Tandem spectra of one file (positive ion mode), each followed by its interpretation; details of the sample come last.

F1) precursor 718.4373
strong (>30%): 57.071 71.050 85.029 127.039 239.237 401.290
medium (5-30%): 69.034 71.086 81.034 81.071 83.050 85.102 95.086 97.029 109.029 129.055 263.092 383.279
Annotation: Ion formula probably C36H64NO13+. CE 27.5.
Peak assignments: m/z 57.071 C4H9+; m/z 69.034 C4H5O+; m/z 71.050 C4H7O+; m/z 71.086 C5H11+; m/z 81.034 C5H5O+; m/z 81.071 C6H9+; m/z 83.050 C5H7O+; m/z 85.029 C4H5O2+; m/z 85.102 C6H13+; m/z 95.086 C7H11+; m/z 97.029 C5H5O2+; m/z 109.029 C6H5O2+; m/z 127.039 C6H7O3+; m/z 129.055 C6H9O3+; m/z 239.237 C16H31O+; m/z 263.092 C14H15O5+; m/z 383.279 C22H39O5+; m/z 401.290 C22H41O6+

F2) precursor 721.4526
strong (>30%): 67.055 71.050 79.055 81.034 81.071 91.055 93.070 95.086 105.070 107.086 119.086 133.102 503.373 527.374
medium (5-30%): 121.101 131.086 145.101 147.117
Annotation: Ion formula probably C40H65O11+. CE 27.5.
Peak assignments: m/z 67.055 C5H7+; m/z 71.050 C4H7O+; m/z 79.055 C6H7+; m/z 81.034 C5H5O+; m/z 81.071 C6H9+; m/z 91.055 C7H7+; m/z 93.070 C7H9+; m/z 95.086 C7H11+; m/z 105.070 C8H9+; m/z 107.086 C8H11+; m/z 119.086 C9H11+; m/z 121.101 C9H13+; m/z 131.086 C10H11+; m/z 133.102 C10H13+; m/z 145.101 C11H13+; m/z 147.117 C11H15+; m/z 503.373 C31H51O5+; m/z 527.374 C33H51O5+ (C7H14O6 lost)

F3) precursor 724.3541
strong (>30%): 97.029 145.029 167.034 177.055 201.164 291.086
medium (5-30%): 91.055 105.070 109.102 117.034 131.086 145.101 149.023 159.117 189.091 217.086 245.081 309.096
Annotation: C36H54NO14+; most likely C36H50O14 as [M+NH4]+. No structure assigned. CE 27.5.
Peak assignments: m/z 91.055 C7H7+; m/z 97.029 C5H5O2+; m/z 105.070 C8H9+; m/z 109.102 C8H13+; m/z 117.034 C8H5O+; m/z 131.086 C10H11+; m/z 145.029 C9H5O2+; m/z 145.101 C11H13+; m/z 149.023 C8H5O3+; m/z 159.117 C12H15+; m/z 167.034 C8H7O4+; m/z 177.055 C10H9O3+; m/z 189.091 C12H13O2+; m/z 201.164 C15H21+; m/z 217.086 C13H13O3+; m/z 245.081 C14H13O4+; m/z 291.086 C15H15O6+

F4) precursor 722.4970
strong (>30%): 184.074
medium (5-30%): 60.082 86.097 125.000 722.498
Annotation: A weak lead: PC 29:1;O2, C37H72NO10P, [M+H]+. CE 27.5.
Peak assignments: m/z 60.082 C3H10N+; m/z 86.097 C5H12N+; m/z 125.000 C2H6O4P+; m/z 184.074 C5H15NO4P+; m/z 722.498 C37H73NO10P+ (precursor)

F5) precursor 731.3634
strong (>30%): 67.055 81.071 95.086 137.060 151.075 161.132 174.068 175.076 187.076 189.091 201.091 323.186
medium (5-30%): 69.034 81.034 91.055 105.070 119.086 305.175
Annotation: By mass alone: 119.086 C9H11+, 105.070 C8H9+, 95.086 C7H11+, 91.055 C7H7+, 81.034 C5H5O+, 69.034 C4H5O+. CE 27.5.

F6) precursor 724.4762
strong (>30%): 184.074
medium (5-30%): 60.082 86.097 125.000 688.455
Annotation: Formula candidates: C36H71NO11P+ (score 0.59, explains 83%); C41H67NNaO8+ (score 0.11, explains 83%). Assuming C36H71NO11P+: fragment formulas: 688.455 C36H67NO9P+, 184.074 C5H15NO4P+, 125.000 C2H6O4P+, 86.097 C5H12N+, 60.082 C3H10N+. CE 27.5.

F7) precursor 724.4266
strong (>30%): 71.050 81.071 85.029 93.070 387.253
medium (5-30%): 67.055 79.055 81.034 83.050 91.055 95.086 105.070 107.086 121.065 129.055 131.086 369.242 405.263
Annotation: Ion formula probably C38H62NO12+. CE 27.5.
Peak assignments: m/z 67.055 C5H7+; m/z 71.050 C4H7O+; m/z 79.055 C6H7+; m/z 81.034 C5H5O+; m/z 81.071 C6H9+; m/z 83.050 C5H7O+; m/z 85.029 C4H5O2+; m/z 91.055 C7H7+; m/z 93.070 C7H9+; m/z 95.086 C7H11+; m/z 105.070 C8H9+; m/z 107.086 C8H11+; m/z 121.065 C8H9O+; m/z 129.055 C6H9O3+; m/z 131.086 C10H11+; m/z 369.242 C24H33O3+; m/z 387.253 C24H35O4+; m/z 405.263 C24H37O5+

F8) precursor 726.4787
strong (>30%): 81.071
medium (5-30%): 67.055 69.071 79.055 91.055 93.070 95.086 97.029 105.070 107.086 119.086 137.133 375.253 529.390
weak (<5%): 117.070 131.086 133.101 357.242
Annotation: Formula candidates: C39H68NO11+ (score 0.75, explains 91%). Assuming C39H68NO11+: fragment formulas: 529.390 C33H53O5+, 375.253 C23H35O4+, 357.242 C23H33O3+, 137.133 C10H17+, 133.101 C10H13+, 131.086 C10H11+, 119.086 C9H11+, 117.070 C9H9+, 107.086 C8H11+, 105.070 C8H9+, 97.029 C5H5O2+, 95.086 C7H11+, 93.070 C7H9+, 91.055 C7H7+, 81.071 C6H9+, 79.055 C6H7+, 69.071 C5H9+, 67.055 C5H7+. CE 27.5.

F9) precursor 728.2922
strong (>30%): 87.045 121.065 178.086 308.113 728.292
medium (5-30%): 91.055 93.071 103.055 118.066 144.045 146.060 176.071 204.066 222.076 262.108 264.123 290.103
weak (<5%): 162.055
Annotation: Formula candidates: C37H46NO14+ (score 0.53, explains 100%). Assuming C37H46NO14+: assigned ions: 308.113 C15H18NO6+, 290.103 C15H16NO5+, 264.123 C14H18NO4+, 262.108 C14H16NO4+, 222.076 C11H12NO4+, 204.066 C11H10NO3+, 178.086 C10H12NO2+, 176.071 C10H10NO2+, 162.055 C9H8NO2+, 121.065 C8H9O+, 103.055 C8H7+, 93.071 C7H9+, 91.055 C7H7+, 87.045 C4H7O2+. CE 27.5.

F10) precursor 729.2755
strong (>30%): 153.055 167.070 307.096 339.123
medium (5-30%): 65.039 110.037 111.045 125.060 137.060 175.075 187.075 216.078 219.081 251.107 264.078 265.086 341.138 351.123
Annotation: Ion formula probably C37H45O15+. CE 27.5.
Peak assignments: m/z 65.039 C5H5+; m/z 110.037 C6H6O2+•; m/z 111.045 C6H7O2+; m/z 125.060 C7H9O2+; m/z 137.060 C8H9O2+; m/z 153.055 C8H9O3+; m/z 167.070 C9H11O3+; m/z 175.075 C11H11O2+; m/z 187.075 C12H11O2+; m/z 219.081 C16H11O+; m/z 251.107 C17H15O2+; m/z 264.078 C17H12O3+•; m/z 265.086 C17H13O3+; m/z 307.096 C19H15O4+; m/z 339.123 C20H19O5+; m/z 341.138 C20H21O5+; m/z 351.123 C21H19O5+

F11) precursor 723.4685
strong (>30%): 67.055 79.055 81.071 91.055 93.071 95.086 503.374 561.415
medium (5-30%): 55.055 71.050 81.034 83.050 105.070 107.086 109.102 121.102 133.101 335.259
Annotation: Ion formula probably C40H67O11+. CE 27.5.
Peak assignments: m/z 55.055 C4H7+; m/z 67.055 C5H7+; m/z 71.050 C4H7O+; m/z 79.055 C6H7+; m/z 81.034 C5H5O+; m/z 81.071 C6H9+; m/z 83.050 C5H7O+; m/z 91.055 C7H7+; m/z 93.071 C7H9+; m/z 95.086 C7H11+; m/z 105.070 C8H9+; m/z 107.086 C8H11+; m/z 109.102 C8H13+; m/z 121.102 C9H13+; m/z 133.101 C10H13+; m/z 335.259 C21H35O3+; m/z 503.374 C31H51O5+; m/z 561.415 C34H57O6+ (C6H10O5 lost)

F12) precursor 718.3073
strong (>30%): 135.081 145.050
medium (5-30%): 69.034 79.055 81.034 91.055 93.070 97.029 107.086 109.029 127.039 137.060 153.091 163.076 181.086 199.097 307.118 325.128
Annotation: Formula candidates: C36H48NO14+ (score 0.56, explains 92%). If right, neutral C36H44O14, [M+NH4]+. Assuming C36H48NO14+: assigned ions: 325.128 C16H21O7+, 307.118 C16H19O6+, 199.097 C10H15O4+, 181.086 C10H13O3+, 163.076 C10H11O2+, 153.091 C9H13O2+, 145.050 C6H9O4+, 137.060 C8H9O2+, 135.081 C9H11O+, 127.039 C6H7O3+, 109.029 C6H5O2+, 107.086 C8H11+, 97.029 C5H5O2+, 93.070 C7H9+, 91.055 C7H7+, 81.034 C5H5O+, 79.055 C6H7+, 69.034 C4H5O+. CE 27.5.

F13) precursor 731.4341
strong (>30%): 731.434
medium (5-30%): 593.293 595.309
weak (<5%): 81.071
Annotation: Formula candidates: C39H64NaO11+ (score 0.59, explains 81%); C36H63N2O13+ (score 0.08, explains 77%). If right, neutral C39H64O11, [M+Na]+. Assuming C39H64NaO11+: peaks explained: 595.309 C29H48NaO11+, 593.293 C29H46NaO11+, 81.071 C6H9+. CE 27.5.

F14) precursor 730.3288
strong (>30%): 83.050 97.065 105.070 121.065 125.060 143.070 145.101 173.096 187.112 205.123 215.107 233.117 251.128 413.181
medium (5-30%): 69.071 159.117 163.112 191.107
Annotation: C34H52NO16+; most likely C34H48O16 as [M+NH4]+. No structure assigned. CE 27.5.
Peak assignments: m/z 69.071 C5H9+; m/z 83.050 C5H7O+; m/z 97.065 C6H9O+; m/z 105.070 C8H9+; m/z 121.065 C8H9O+; m/z 125.060 C7H9O2+; m/z 143.070 C7H11O3+; m/z 145.101 C11H13+; m/z 159.117 C12H15+; m/z 163.112 C11H15O+; m/z 173.096 C12H13O+; m/z 187.112 C13H15O+; m/z 191.107 C12H15O2+; m/z 205.123 C13H17O2+; m/z 215.107 C14H15O2+; m/z 233.117 C14H17O3+; m/z 251.128 C14H19O4+; m/z 413.181 C20H29O9+

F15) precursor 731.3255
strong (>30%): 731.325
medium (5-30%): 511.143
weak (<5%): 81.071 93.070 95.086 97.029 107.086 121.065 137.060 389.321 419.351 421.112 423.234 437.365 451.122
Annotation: Formula candidates: C36H52NaO14+ (score 0.27, explains 84%). By mass alone: 121.065 C8H9O+, 107.086 C8H11+, 97.029 C5H5O2+, 95.086 C7H11+, 93.070 C7H9+. CE 27.5.

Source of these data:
Species named by the depositors: Osmanthus fragrans
Acquired on: Q Exactive
Project: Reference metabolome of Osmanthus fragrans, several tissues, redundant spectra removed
